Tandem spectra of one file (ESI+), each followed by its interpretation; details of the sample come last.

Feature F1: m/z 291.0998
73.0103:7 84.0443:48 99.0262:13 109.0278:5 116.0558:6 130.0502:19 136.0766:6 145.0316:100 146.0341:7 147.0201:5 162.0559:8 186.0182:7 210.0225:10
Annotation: [M+H]+ of C11H18N2O5S; best candidate, uncertain: CC=CSCC(NC(=O)CCC(N)C(=O)O)C(=O)O. Class: Carboxylic acids and derivatives. Confidence 0.63. It comes off at 1.1 min.
Possible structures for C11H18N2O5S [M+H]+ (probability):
- CC=CSCC(NC(=O)CCC(N)C(=O)O)C(=O)O: 63%
- none of these: 37%
Peak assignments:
- 73.0103 C3H5S+
- 84.0443 C4H6NO+
- 99.0262 C5H7S+
- 109.0278 C6H5O2+
- 130.0502 C5H8NO3+
- 145.0316 C6H9O2S+

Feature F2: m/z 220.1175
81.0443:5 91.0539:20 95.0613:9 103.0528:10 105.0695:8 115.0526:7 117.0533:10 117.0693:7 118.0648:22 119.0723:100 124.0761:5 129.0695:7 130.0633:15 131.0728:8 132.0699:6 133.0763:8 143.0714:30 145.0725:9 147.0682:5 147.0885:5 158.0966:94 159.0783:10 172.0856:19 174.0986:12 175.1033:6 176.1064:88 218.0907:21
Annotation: Best ion formula, uncertain: C9H18NO5+. This scan alone may not settle the call. Much of the strong signal is not assigned to this ion. It comes off at 0.7 min.

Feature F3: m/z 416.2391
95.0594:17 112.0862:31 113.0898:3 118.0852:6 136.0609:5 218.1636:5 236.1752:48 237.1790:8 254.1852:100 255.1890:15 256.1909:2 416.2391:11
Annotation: C19H34N3O7+; most likely C19H33N3O7 as [M+H]+. No structure assigned. Confidence 0.81. It comes off at 1.1 min.
Peak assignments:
- 95.0594 C5H7N2+
- 112.0862 C5H10N3+
- 118.0852 C5H12NO2+
- 218.1636 C13H20N3+
- 236.1752 C13H22N3O+
- 254.1852 C13H24N3O2+
- 416.2391 precursor

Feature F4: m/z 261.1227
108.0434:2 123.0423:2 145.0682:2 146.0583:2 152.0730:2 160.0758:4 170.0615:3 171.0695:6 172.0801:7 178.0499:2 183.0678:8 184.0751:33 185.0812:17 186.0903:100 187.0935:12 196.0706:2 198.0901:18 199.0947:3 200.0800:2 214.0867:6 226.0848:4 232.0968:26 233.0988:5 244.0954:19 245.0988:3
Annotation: Losses from the precursor: NH3 to 244.0954, C2H5NO2 to 186.0903. Formula candidates: C14H17N2O3+ (57% of fragment height). If right, neutral C14H16N2O3, [M+H]+. If C14H17N2O3+: assigned ions: 244.0954 C14H14NO3+, 232.0968 C13H14NO3+, 226.0848 C14H12NO2+, 198.0901 C13H12NO+, 186.0903 C12H12NO+, 184.0751 C12H10NO+, 160.0758 C10H10NO+. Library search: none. It comes off at 0.6 min.

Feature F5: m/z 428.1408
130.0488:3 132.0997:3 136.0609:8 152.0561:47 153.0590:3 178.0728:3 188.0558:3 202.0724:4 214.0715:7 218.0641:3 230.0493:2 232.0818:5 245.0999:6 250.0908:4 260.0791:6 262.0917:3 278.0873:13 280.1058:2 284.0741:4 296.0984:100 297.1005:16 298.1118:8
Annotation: C16H22N5O9+; most likely C16H21N5O9 as [M+H]+. No structure assigned. Class: Purine nucleosides. Confidence 0.90. It comes off at 0.5 min.
Possible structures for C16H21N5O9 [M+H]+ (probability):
- O=C1OC(CO)C(O)CC1Nc1nc2c(ncn2C2OC(CO)C(O)C2O)c(=O)[nH]1: 18%
- none of these: 82%
Peak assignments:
- 136.0609 C5H6N5+
- 152.0561 C5H6N5O+
- 214.0715 C10H8N5O+
- 245.0999 C11H17O6+
- 296.0984 C11H14N5O5+

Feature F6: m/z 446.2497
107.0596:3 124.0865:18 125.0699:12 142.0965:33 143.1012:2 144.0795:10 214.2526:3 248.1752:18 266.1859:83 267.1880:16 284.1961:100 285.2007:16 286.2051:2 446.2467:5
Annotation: C20H36N3O8+; most likely C20H35N3O8 as [M+H]+. No structure assigned. Confidence 0.80. It comes off at 0.9 min.
Peak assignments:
- 124.0865 C6H10N3+
- 125.0699 C6H9N2O+
- 142.0965 C6H12N3O+
- 144.0795 C10H10N+
- 248.1752 C14H22N3O+
- 266.1859 C14H24N3O2+
- 284.1961 C14H26N3O3+
- 446.2467 precursor

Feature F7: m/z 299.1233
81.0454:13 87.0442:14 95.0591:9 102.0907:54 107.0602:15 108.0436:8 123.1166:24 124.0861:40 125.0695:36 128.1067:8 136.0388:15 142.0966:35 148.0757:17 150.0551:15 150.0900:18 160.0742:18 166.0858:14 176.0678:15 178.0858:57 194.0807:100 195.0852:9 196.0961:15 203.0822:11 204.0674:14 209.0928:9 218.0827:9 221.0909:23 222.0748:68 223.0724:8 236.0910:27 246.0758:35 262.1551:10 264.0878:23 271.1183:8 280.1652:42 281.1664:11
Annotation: Small ions: 142.0966 C6H12N3O+, 128.1067 C7H14NO+, 124.0861 C6H10N3+, 123.1166 C9H15+, 107.0602 C6H7N2+, 95.0591 C5H7N2+, 87.0442 C4H7O2+. Formula candidates: C13H19N2O6+ (79% of fragment height). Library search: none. It comes off at 0.9 min.

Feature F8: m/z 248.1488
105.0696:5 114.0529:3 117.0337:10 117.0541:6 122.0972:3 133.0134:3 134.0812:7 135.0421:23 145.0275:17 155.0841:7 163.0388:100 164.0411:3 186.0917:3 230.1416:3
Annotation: Small ions: 134.0812 C5H12NO3+, 117.0541 C5H9O3+. Formula: undetermined. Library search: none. It comes off at 0.8 min.

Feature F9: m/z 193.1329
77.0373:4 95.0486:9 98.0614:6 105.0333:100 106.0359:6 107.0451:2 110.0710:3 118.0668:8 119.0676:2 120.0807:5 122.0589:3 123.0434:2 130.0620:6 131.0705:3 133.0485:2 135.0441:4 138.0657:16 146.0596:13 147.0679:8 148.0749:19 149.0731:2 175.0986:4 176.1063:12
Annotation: C11H17N2O+; most likely C11H16N2O as [M+H]+. No structure assigned. Class: Benzene and substituted derivatives. Confidence 0.70. It comes off at 0.9 min.
Peak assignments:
- 77.0373 C6H5+
- 95.0486 C6H7O+ loss of C5H10N2
- 105.0333 C7H5O+ loss of C4H12N2
- 120.0807 C8H10N+ loss of C3H7NO
- 148.0749 C9H10NO+ loss of C2H7N
- 176.1063 C11H14NO+ loss of NH3

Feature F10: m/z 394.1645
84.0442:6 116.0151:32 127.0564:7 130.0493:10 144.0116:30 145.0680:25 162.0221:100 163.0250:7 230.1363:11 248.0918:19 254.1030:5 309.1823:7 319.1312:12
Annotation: [M+H]+ of C15H27N3O7S; a weak lead is CCCC(O)CSCC(NC(=O)CCC(N)C(=O)O)C(=O)NCC(=O)O or something close to it. Class: Carboxylic acids and derivatives. Confidence 0.52. It comes off at 1.1 min.
Possible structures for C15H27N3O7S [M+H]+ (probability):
- NC(CCC(=O)NC(CSCCCCCO)C(=O)NCC(=O)O)C(=O)O: 9%
- CC(C)(CCO)SCC(NC(=O)CCC(N)C(=O)O)C(=O)NCC(=O)O: 9%
- CCCC(O)CSCC(NC(=O)CCC(N)C(=O)O)C(=O)NCC(=O)O: 5%
- none of these: 77%
Peak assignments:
- 84.0442 C4H6NO+
- 116.0151 C4H6NOS+
- 127.0564 C7H11S+
- 130.0493 C5H8NO3+
- 144.0116 C5H6NO2S+
- 145.0680 C7H13OS+
- 162.0221 C5H8NO3S+
- 230.1363 C11H20NO4+
- 248.0918 C13H14NO4+
- 254.1030 C9H20NO5S+
- 319.1312 C13H23N2O5S+ loss of C2H5NO2

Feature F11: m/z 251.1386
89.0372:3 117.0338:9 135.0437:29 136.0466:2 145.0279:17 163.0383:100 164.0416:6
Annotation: [M+H]+ of C13H18N2O3, probably Caffeoyl putrescin, NCCCCNC(=O)C=Cc1ccc(O)c(O)c1. Class: Cinnamic acids and derivatives. Confidence 0.88. It comes off at 0.8 min.
Possible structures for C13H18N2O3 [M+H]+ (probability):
- Caffeoyl putrescin, NCCCCNC(=O)C=Cc1ccc(O)c(O)c1: 88%
- none of these: 12%
Peak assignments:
- 117.0338 C8H5O+
- 135.0437 C8H7O2+
- 163.0383 C9H7O3+ caffeoyl acylium

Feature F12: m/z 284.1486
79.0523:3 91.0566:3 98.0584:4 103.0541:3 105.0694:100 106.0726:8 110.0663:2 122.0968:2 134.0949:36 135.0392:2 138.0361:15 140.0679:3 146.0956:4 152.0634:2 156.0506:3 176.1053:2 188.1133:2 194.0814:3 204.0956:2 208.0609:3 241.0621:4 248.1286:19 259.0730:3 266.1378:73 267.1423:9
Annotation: C14H22NO5+; most likely C14H21NO5 as [M+H]+. No structure assigned. This scan alone may not settle the call. Confidence 0.93. It comes off at 0.7 min.
Possible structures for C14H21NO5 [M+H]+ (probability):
- 3,4,5,6-tetrahydroxy-2-(2-phenylethylamino)hexanal, O=CC(NCCc1ccccc1)C(O)C(O)C(O)CO: 13%
- OCC1OC(O)(CNCCc2ccccc2)C(O)C1O (in silico): 5%
- OC1COC(O)(CNCCc2ccccc2)C(O)C1O (in silico): 5%
- OCC1(O)OC(CNCCc2ccccc2)C(O)C1O: 3%
- none of these: 74%
Peak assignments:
- 105.0694 C8H9+
- 134.0949 C9H12N+
- 266.1378 C14H20NO4+ loss of H2O

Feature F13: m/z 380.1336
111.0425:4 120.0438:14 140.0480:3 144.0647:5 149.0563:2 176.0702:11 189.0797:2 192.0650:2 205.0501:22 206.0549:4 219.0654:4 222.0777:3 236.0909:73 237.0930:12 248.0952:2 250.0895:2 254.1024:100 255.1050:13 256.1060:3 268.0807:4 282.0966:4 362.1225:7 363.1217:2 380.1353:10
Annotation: Best ion formula, uncertain: C18H22NO8+. Confidence 0.74. It comes off at 1.0 min.
Peak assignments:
- 120.0438 C7H6NO+
- 144.0647 C6H10NO3+
- 176.0702 C10H10NO2+
- 236.0909 C12H14NO4+
- 254.1024 C12H16NO5+
- 282.0966 C13H16NO6+ loss of C5H6O2
- 362.1225 C18H20NO7+ loss of H2O
- 380.1353 precursor

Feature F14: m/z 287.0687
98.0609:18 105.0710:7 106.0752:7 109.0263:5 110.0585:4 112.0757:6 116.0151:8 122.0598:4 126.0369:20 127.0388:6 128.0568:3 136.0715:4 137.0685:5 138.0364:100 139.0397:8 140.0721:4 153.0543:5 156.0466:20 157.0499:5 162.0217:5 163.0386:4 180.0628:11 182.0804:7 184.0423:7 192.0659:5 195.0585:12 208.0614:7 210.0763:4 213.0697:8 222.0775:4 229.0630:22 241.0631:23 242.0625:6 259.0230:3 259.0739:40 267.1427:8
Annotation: Best ion formula, uncertain: C11H15N2O5S+. Confidence 0.71. It comes off at 0.7 min.
Peak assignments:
- 112.0757 C6H10NO+
- 116.0151 C4H6NOS+
- 126.0369 C6H8NS+
- 138.0364 C7H8NS+
- 153.0543 C8H9O3+
- 156.0466 C7H10NOS+
- 162.0217 C5H8NO3S+
- 182.0804 C9H12NO3+
- 184.0423 C8H10NO2S+
- 195.0585 C9H11N2OS+ loss of C2H4O4
- 229.0630 C9H13N2O3S+ loss of C2H2O2
- 241.0631 C10H13N2O3S+ loss of CH2O2
- 259.0739 C10H15N2O4S+ loss of CO

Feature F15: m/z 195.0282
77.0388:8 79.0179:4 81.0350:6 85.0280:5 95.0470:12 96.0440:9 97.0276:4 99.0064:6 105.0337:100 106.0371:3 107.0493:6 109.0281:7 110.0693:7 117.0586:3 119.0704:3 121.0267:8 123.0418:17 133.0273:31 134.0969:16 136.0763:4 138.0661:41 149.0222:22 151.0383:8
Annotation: Losses from the precursor: CH2O2 to 149.0222. Small ions: 109.0281 C6H5O2+, 107.0493 C7H7O+, 99.0064 C4H3O3+, 85.0280 C4H5O2+, 77.0388 C6H5+. Formula: undetermined. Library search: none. It comes off at 0.7 min.

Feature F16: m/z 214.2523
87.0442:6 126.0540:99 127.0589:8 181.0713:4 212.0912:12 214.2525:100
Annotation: The ion is C14H32N+. Much of the strong signal is not assigned to this ion. It comes off at 0.5 min.

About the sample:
Source given for the study: food metagenome
Acquired on: maXis
Preparation in this study: Standard ethanol extraction of liquid foods; C18 reversed-phase UHPLC on a Bruker maXis Impact, positive polarity data-dependent MS/MS.
This injection: method: C18 RP-UHPLC, positive mode, maXis Impact; extract: ethanol
Project: GFOP - Food - Plate8 normalLQ
Keywords: Global FoodOmics, GFOP, food, beverage, liquid, metabolome
